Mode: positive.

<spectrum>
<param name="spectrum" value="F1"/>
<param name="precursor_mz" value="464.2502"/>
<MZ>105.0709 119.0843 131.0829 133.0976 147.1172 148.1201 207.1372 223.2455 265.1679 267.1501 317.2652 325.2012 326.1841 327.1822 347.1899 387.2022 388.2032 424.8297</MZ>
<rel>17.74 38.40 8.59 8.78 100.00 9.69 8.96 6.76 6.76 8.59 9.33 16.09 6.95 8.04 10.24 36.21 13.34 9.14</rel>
<annotation>"" "C9H11+" "" "" "C11H15+" "" "C13H19O2+" "" "" "" "C18H37O4+" "C18H29O5+" "" "" "" "C19H31O8+ loss of C2H7NO2" "" ""</annotation>
</spectrum>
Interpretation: Tentative composition C21H38NO10+. Confidence 0.66. Elutes at 290 s.

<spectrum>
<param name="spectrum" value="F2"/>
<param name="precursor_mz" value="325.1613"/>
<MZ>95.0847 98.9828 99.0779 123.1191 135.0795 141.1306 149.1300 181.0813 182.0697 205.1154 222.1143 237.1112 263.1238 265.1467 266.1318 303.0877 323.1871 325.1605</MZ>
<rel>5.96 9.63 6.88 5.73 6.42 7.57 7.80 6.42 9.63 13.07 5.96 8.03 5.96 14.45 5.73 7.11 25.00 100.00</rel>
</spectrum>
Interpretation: Tentative composition C15H26NaO6+. This scan alone may not settle the call. Elutes at 292 s.

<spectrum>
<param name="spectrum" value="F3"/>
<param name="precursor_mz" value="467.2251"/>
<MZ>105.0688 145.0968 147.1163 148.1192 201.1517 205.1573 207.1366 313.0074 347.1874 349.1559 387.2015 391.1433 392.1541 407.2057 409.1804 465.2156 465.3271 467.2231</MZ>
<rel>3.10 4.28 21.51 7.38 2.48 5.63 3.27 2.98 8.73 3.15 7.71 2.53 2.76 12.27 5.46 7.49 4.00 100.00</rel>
<annotation>"C8H9+" "" "C11H15+" "" "" "C14H21O+" "C13H19O2+" "" "" "" "C19H31O8+ loss of C3H5NaO" "" "" "C22H31O7+ loss of H5NaO2" "C19H30NaO8+ loss of C3H6O" "" "" ""</annotation>
</spectrum>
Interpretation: Tentative composition C22H36NaO9+. This scan alone may not settle the call. Confidence 0.75. Elutes at 292 s.

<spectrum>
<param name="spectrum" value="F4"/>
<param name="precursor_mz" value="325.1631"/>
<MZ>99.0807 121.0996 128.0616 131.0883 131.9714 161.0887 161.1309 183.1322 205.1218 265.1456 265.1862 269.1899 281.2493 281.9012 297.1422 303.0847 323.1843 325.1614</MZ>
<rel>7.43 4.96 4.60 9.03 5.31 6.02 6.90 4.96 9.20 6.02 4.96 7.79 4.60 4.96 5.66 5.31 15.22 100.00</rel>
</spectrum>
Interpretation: Tentative composition C15H26NaO6+. This scan alone may not settle the call. Elutes at 292 s.

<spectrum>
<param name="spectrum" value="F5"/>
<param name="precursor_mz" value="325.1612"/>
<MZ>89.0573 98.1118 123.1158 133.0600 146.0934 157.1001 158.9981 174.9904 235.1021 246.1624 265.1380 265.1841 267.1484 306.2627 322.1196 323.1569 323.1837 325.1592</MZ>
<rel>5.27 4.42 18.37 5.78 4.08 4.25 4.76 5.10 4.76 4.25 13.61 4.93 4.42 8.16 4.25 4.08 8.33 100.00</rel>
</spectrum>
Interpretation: Tentative composition C15H26NaO6+. Elutes at 293 s.

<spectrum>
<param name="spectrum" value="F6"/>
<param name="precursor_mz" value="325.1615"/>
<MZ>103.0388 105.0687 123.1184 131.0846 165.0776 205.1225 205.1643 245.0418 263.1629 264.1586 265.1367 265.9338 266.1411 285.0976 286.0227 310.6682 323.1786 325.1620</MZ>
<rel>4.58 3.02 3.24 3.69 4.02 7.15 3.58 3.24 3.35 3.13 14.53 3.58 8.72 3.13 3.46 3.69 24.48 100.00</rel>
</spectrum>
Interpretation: Tentative composition C15H26NaO6+. This scan alone may not settle the call. Elutes at 294 s.

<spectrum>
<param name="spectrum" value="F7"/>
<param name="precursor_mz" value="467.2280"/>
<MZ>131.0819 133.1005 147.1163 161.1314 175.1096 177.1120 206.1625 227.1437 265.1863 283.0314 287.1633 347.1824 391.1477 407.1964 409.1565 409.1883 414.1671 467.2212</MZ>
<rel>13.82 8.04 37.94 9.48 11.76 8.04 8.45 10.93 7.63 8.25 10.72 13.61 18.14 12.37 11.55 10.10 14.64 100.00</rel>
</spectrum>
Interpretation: Tentative composition C22H36NaO9+. This scan alone may not settle the call. Elutes at 294 s.

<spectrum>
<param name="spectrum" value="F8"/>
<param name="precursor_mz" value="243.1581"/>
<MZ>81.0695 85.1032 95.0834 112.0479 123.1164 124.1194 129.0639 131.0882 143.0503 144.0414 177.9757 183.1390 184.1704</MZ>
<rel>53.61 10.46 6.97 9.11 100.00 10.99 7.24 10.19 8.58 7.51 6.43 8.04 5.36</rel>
<annotation>"C6H9+" "" "" "" "C9H15+" "" "" "" "" "" "" "" ""</annotation>
</spectrum>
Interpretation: Ion C13H23O4+, likely [M+H]+ of C13H22O4; structure open. This scan alone may not settle the call. Confidence 0.88. Elutes at 297 s.

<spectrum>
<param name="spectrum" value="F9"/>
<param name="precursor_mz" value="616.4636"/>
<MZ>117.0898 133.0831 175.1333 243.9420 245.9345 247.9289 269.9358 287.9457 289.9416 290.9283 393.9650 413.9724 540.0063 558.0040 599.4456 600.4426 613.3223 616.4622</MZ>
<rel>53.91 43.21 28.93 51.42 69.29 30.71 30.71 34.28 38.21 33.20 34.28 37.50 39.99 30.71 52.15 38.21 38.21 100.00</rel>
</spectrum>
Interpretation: Tentative composition C30H66NO11+. This scan alone may not settle the call. Much of the strong signal is not assigned to this ion. Elutes at 297 s.

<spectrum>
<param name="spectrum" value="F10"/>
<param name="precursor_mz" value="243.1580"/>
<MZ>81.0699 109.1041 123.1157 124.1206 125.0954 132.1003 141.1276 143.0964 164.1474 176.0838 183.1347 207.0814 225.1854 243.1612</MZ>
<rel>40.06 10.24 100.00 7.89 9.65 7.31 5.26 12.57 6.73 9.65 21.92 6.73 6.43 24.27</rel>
<annotation>"C6H9+" "" "C9H15+" "" "C8H13O+" "" "C9H17O+" "" "" "" "" "" "" ""</annotation>
</spectrum>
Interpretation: Ion C13H23O4+, likely [M+H]+ of C13H22O4; structure open. This scan alone may not settle the call. Confidence 0.88. Elutes at 298 s.

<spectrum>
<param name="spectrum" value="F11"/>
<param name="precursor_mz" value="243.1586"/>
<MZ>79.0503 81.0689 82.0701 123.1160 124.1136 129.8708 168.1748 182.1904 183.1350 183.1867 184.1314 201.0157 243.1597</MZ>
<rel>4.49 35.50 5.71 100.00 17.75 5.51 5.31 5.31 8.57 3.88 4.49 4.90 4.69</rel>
<annotation>"" "C6H9+" "" "C9H15+" "" "" "" "" "" "" "" "" "C13H23O4+ precursor"</annotation>
</spectrum>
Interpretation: Ion C13H23O4+, likely [M+H]+ of C13H22O4; structure open. This scan alone may not settle the call. Confidence 0.88. Elutes at 298 s.

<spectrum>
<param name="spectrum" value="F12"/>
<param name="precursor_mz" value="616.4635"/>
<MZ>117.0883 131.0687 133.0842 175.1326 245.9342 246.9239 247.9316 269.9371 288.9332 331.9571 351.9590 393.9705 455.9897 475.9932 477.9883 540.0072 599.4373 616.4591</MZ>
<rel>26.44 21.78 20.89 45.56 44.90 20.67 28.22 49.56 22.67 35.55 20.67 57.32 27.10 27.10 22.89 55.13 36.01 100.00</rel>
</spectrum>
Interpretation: Tentative composition C30H66NO11+. This scan alone may not settle the call. Much of the strong signal is not assigned to this ion. Elutes at 299 s.

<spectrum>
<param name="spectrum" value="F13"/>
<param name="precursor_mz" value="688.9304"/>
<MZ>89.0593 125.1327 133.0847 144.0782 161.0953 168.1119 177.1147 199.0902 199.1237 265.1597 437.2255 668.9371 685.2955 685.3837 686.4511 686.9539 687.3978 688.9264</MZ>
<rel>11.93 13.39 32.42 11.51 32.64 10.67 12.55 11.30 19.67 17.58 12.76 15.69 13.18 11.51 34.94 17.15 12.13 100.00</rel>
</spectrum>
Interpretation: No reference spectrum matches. No formula scored well. Low-mass fragments fit 125.1327 C9H17+, 89.0593 C4H9O2+. Possible markers: 89.0593 (polyethylene glycol unit). Elutes at 299 s.

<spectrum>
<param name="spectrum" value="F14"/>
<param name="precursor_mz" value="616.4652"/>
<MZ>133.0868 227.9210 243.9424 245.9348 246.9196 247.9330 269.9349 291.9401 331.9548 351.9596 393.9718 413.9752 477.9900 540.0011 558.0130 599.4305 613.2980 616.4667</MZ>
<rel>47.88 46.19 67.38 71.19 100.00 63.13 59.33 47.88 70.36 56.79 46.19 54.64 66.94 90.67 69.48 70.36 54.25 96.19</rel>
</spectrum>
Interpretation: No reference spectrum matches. No formula scored well. Elutes at 299 s.

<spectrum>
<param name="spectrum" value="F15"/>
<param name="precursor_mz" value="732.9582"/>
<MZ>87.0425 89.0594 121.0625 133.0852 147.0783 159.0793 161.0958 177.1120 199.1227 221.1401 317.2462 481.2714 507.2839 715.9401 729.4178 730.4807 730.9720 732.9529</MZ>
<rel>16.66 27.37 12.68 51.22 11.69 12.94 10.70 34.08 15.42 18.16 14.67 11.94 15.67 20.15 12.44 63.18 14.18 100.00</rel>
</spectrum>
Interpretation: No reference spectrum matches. No formula scored well. Low-mass fragments fit 89.0594 C4H9O2+, 87.0425 C4H7O2+. Possible markers: 89.0594 (polyethylene glycol unit). Elutes at 300 s.

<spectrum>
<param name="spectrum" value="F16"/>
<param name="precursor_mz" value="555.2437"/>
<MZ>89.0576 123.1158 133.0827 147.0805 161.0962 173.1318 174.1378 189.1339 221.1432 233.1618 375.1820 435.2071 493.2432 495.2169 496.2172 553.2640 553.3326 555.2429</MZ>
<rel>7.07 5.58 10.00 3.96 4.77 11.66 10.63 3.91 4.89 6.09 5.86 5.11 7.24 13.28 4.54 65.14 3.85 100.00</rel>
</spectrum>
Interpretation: Tentative composition C25H40NaO12+. This scan alone may not settle the call. Elutes at 304 s.

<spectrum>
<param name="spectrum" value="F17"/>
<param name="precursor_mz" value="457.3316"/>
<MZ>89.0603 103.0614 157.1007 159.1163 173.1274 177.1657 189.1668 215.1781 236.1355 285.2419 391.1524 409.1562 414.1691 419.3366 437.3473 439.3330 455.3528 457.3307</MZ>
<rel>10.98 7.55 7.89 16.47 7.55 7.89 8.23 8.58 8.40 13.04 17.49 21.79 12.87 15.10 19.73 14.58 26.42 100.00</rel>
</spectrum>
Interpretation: Tentative composition C29H45O4+. This scan alone may not settle the call. Elutes at 304 s.

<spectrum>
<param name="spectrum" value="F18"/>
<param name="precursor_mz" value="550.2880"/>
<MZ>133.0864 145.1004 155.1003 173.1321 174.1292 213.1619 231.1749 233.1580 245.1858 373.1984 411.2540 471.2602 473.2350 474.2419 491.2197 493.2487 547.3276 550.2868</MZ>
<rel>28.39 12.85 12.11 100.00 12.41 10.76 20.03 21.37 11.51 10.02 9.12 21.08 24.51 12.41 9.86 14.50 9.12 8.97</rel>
<annotation>"C6H13O3+" "C11H13+" "" "C13H17+" "" "C16H21+" "" "" "" "C22H29O5+" "C19H39O9+" "" "C23H37O10+ loss of C2H7NO2" "C23H38O10+•" "" "C22H39NO11+•" "" "C25H44NO12+ precursor"</annotation>
</spectrum>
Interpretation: Tentative composition C25H44NO12+. This scan alone may not settle the call. Confidence 0.86. Elutes at 304 s.

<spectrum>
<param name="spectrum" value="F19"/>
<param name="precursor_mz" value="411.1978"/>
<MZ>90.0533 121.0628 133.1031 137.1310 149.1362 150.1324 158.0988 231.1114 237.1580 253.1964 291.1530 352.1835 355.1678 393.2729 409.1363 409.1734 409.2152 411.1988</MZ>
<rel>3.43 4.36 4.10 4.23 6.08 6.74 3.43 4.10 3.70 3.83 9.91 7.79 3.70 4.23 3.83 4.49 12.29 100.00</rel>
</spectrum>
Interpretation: Tentative composition C19H32NaO8+. This scan alone may not settle the call. Elutes at 305 s.

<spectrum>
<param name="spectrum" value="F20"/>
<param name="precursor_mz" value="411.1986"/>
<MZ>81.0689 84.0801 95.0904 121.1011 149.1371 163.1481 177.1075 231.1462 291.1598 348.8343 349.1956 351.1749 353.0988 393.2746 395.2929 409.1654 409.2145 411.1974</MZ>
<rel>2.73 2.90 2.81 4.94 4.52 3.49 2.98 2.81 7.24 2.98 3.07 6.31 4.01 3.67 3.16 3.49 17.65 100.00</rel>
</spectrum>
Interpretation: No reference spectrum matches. No formula scored well. Mass differences fit C2H4O2 to 351.1749. Low-mass fragments fit 163.1481 C12H19+, 121.1011 C9H13+, 84.0801 C5H10N+. Possible markers: 84.0801 (lysine or pipecolate immonium). Elutes at 305 s.

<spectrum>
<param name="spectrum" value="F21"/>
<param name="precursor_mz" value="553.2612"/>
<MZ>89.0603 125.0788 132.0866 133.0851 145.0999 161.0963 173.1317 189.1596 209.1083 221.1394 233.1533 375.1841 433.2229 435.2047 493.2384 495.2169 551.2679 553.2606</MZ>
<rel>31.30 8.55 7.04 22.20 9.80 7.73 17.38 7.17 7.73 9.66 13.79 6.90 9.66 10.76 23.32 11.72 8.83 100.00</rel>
<annotation>"C4H9O2+" "" "" "C6H13O3+" "C11H13+" "C11H13O+" "C13H17+" "" "" "" "C15H21O2+" "C14H31O11+" "C24H33O7+" "" "C24H38NaO9+ loss of C2H4O2" "" "" "C26H42NaO11+ precursor"</annotation>
</spectrum>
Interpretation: Tentative composition C26H42NaO11+. Confidence 0.60. Elutes at 306 s.

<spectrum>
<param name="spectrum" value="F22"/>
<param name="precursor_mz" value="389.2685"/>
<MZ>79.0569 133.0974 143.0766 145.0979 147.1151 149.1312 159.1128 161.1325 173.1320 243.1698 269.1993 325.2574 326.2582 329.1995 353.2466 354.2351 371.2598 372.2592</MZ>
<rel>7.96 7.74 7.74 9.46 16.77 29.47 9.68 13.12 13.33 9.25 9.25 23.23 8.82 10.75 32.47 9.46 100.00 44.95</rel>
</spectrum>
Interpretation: Tentative composition C24H37O4+. Elutes at 306 s.

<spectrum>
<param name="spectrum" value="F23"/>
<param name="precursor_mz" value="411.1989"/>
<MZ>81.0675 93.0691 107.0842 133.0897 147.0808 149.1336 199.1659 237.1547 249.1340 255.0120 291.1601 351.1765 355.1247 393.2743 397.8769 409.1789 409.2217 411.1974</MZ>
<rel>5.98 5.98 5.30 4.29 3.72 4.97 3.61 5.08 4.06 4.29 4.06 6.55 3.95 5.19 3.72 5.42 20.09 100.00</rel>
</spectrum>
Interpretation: Tentative composition C19H32NaO8+. This scan alone may not settle the call. Elutes at 306 s.

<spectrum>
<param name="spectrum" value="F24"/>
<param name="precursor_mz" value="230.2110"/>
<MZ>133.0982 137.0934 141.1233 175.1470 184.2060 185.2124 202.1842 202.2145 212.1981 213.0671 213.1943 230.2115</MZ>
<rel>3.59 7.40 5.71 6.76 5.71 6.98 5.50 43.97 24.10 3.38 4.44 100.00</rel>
<annotation>"" "" "" "" "C12H26N+ loss of CH2O2" "" "" "C12H28NO+ loss of CO" "" "" "" "C13H28NO2+ precursor"</annotation>
</spectrum>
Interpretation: Ion C13H28NO2+, likely [M+H]+ of C13H27NO2; structure open. This scan alone may not settle the call. Confidence 0.70. Elutes at 307 s.

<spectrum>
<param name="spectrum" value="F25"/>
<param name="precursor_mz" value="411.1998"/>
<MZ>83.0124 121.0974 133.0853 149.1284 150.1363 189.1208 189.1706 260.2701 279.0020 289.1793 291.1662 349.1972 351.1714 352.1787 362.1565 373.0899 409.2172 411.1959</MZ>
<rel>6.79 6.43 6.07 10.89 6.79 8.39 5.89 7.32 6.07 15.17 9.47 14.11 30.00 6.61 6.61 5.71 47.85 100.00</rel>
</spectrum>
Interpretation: Ion formula C19H32NaO8+; adduct and structure open. This scan alone may not settle the call. Elutes at 307 s.

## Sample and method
Organism or sample type: Homo sapiens
Instrument: maXis
Study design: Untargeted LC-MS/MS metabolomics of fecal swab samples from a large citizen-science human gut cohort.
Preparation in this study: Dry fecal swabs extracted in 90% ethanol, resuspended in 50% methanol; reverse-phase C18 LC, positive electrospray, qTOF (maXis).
Sample: material: feces; extract: 90% ethanol, resuspended in 50% methanol; clinical group: unhealthy (not otherwise specified)
Dataset: AmericanGut3K dataset
Tags: Fecal
MassIVE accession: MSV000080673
